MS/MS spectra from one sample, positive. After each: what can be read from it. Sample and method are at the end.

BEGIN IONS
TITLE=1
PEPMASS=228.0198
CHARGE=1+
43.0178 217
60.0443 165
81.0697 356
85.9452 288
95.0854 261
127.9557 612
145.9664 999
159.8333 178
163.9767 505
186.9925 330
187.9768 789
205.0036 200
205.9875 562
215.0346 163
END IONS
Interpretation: Unassigned. Retention time: 8.1 min. Energy setting: 35.

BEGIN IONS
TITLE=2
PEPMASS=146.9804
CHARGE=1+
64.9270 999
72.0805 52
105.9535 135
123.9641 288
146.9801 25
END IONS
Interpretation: Reads as inorganic or metal-containing ion. Estimated probability 0.80. Retention time: 8.1 min. Energy setting: 35.

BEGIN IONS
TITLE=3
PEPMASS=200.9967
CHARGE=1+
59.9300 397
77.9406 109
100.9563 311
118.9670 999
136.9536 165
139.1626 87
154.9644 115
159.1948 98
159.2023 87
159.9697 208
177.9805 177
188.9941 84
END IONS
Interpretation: Reads as inorganic or metal-containing ion. Estimated probability 0.80. Retention time: 8.1 min. Energy setting: 35.

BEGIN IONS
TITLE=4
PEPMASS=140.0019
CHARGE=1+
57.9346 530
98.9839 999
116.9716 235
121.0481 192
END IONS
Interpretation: Reads as inorganic or metal-containing ion. Estimated probability 0.65. Retention time: 8.1 min. Energy setting: 35.

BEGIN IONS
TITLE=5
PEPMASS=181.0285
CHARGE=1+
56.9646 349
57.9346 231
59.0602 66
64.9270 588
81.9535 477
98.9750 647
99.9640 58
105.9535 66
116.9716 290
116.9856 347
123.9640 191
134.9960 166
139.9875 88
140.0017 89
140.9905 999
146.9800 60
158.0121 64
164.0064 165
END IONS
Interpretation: Reads as inorganic or metal-containing ion. Estimated probability 0.80. The spectrum may be mixed. Retention time: 8.2 min. Energy setting: 35.

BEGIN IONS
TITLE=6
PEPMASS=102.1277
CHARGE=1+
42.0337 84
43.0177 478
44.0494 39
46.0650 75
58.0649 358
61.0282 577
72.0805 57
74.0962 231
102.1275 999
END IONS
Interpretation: Ion formula C6H16N+; adduct and structure open. Retention time: 8.1 min. Energy setting: 35.

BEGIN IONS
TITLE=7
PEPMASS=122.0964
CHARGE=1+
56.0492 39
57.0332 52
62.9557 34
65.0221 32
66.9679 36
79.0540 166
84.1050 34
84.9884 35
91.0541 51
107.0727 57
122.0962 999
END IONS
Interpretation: C8H12N+; most likely C8H11N as [M+H]+. No structure assigned. Estimated probability 0.70. Retention time: 8.1 min. Energy setting: 35.
Annotated peaks: 122.0962 precursor; 107.0727 C7H9N+•; 91.0541 C7H7+ loss of CH5N; 79.0540 C6H7+ loss of C2H5N; 56.0492 C3H6N+ loss of C5H6
Ranked candidates for C8H11N [M+H]+: 2,4,6-Trimethylpyridine, Cc1cc(C)nc(C)c1 0.30; 2,6-Xylidine, Cc1cccc(C)c1N 0.17; 3,3-dimethylazepine, CC1(C)C=CC=CN=C1 0.04; other 0.49

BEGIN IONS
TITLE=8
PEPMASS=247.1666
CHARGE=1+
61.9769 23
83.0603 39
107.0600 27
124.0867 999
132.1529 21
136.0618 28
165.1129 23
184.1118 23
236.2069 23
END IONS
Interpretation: Best ion formula, uncertain: C12H19N6+. A better scan would help confirm this. Estimated probability 0.73. Retention time: 8.1 min. Energy setting: 35.
Annotated peaks: 124.0867 C6H10N3+

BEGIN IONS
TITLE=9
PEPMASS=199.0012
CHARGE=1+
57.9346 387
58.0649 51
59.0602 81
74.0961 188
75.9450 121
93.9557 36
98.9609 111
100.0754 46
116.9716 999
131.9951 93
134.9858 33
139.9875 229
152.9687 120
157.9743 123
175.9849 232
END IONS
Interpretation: Reads as inorganic or metal-containing ion. Estimated probability 0.80. Retention time: 8.1 min. Energy setting: 35.

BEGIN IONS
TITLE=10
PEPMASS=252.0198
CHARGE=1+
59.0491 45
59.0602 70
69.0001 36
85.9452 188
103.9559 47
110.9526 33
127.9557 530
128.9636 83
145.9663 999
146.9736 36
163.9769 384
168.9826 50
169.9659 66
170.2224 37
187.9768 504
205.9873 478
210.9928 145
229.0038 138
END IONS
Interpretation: Reads as inorganic or metal-containing ion. Estimated probability 0.80. Retention time: 8.1 min. Energy setting: 35.

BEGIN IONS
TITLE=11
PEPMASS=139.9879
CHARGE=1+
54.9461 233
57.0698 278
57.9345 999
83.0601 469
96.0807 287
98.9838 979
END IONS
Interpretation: Reads as inorganic or metal-containing ion. Estimated probability 0.80. The spectrum may be mixed. Retention time: 8.2 min. Energy setting: 35.

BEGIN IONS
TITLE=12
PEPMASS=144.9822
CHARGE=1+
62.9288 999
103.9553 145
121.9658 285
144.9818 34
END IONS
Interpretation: Reads as inorganic or metal-containing ion. Estimated probability 0.80. Retention time: 8.2 min. Energy setting: 35.

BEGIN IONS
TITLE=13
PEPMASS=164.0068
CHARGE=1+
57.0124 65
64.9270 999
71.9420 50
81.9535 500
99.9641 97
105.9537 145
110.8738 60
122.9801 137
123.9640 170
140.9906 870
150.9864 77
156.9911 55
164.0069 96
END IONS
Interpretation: Reads as inorganic or metal-containing ion. Estimated probability 0.80. Retention time: 8.1 min. Energy setting: 35.

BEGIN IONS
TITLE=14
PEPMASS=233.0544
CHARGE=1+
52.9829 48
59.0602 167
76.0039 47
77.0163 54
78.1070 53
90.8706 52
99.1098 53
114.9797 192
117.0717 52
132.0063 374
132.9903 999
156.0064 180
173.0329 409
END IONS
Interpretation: Mass differences fit C2H4O2 to 173.0329. By mass alone: 59.0602 C2H7N2+. Retention time: 8.2 min. Energy setting: 35.

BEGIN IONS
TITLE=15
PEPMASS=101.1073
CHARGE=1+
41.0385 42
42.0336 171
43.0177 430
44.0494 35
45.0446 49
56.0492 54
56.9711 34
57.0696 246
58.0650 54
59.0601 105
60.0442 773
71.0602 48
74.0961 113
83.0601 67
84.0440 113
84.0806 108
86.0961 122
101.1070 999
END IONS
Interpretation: C5H13N2+; most likely C5H12N2 as [M+H]+. No structure assigned. Retention time: 8.2 min. Energy setting: 35.

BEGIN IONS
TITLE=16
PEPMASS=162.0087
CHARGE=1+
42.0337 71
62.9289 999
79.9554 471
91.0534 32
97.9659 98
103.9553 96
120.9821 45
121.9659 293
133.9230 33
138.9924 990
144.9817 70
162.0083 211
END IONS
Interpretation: Reads as inorganic or metal-containing ion. Estimated probability 0.80. Retention time: 8.1 min. Energy setting: 35.

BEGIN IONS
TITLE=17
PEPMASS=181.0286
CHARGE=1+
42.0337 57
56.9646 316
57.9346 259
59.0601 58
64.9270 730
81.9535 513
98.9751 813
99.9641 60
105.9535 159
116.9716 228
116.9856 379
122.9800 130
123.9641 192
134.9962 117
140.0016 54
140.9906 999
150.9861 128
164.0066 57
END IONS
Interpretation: Reads as inorganic or metal-containing ion. Estimated probability 0.80. The spectrum may be mixed. Retention time: 8.1 min. Energy setting: 35.

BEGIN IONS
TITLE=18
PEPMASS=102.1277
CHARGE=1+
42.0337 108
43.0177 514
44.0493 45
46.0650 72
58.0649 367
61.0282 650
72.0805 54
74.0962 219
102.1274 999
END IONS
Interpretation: Ion formula C6H16N+; adduct and structure open. Retention time: 8.2 min. Energy setting: 35.

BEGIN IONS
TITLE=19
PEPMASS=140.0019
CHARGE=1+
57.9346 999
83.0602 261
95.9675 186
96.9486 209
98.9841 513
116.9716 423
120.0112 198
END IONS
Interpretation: Reads as inorganic or metal-containing ion. Estimated probability 0.80. Retention time: 8.1 min. Energy setting: 35.

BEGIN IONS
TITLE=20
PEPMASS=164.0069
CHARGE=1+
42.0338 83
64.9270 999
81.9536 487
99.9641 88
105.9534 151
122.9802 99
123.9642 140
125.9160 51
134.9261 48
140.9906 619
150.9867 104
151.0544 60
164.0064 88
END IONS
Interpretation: Reads as inorganic or metal-containing ion. Estimated probability 0.80. Retention time: 8.2 min. Energy setting: 35.

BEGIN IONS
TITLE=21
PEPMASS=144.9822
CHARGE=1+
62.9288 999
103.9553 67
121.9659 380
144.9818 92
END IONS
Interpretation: Reads as inorganic or metal-containing ion. Estimated probability 0.80. Retention time: 8.1 min. Energy setting: 35.

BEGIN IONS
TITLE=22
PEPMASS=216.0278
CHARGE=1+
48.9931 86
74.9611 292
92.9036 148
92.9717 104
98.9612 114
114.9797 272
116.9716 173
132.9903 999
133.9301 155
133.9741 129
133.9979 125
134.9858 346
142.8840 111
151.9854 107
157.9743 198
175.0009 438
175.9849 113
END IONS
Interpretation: Reads as inorganic or metal-containing ion. Estimated probability 0.80. Retention time: 8.1 min. Energy setting: 35.

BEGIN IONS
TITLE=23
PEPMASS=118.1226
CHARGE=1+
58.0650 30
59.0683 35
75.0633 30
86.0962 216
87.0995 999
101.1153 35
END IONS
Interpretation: Best ion formula, uncertain: C6H16NO+. Some main peaks are unassigned, so the spectrum may be mixed. Retention time: 8.2 min. Energy setting: 35.

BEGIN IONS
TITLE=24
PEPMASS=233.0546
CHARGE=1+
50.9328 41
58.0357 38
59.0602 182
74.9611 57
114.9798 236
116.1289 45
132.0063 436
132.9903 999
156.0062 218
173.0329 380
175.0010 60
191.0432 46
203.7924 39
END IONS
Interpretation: Formula candidates: C6H10ClN6O2+ (score 0.10, explains 80%). Mass differences fit C2H4O2 to 173.0329. By mass alone: 59.0602 C2H7N2+. Retention time: 8.1 min. Energy setting: 35.

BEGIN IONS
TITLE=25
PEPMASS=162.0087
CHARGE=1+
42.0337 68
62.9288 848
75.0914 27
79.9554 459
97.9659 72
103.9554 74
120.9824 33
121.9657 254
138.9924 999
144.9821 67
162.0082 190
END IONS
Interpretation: Reads as inorganic or metal-containing ion. Estimated probability 0.80. Retention time: 8.2 min. Energy setting: 35.

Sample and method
Organism: Homo sapiens
Mass spectrometer: Thermo Orbitrap Fusion Lumos Tribrid
Study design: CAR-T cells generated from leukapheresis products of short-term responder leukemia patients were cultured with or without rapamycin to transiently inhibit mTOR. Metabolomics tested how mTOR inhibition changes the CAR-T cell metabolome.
Treatment: rapamycin (mTOR inhibitor)
Method: HILIC positive mode
Health: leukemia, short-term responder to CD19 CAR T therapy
Material: CAR-T cells
Study: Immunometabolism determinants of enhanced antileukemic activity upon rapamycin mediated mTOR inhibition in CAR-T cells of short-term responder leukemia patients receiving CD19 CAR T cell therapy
